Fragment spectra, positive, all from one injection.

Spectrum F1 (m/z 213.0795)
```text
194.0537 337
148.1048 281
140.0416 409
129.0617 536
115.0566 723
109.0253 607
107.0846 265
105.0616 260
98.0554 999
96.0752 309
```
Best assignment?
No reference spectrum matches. Formula: undetermined. Retention 710 s.

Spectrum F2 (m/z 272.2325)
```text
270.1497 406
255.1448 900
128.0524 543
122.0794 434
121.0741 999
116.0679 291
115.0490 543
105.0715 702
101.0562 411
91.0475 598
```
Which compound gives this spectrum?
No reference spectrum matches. Formula: undetermined. Retention 713 s.

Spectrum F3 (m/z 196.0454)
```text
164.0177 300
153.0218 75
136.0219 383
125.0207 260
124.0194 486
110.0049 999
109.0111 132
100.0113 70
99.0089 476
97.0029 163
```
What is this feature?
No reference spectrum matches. Formula: undetermined. Losses from the precursor: CH4O to 164.0177, C2H4O2 to 136.0219. Retention 694 s.

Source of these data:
Organism or sample type: Bacillus subtilis
MS platform: micrOTOF-Q II
Run details: insecticidal activity class: C; material: bacterial culture extract; extract: ethyl acetate; method: C18 reverse phase, ESI positive, micrOTOF-Q II; medium: A1 liquid medium
Data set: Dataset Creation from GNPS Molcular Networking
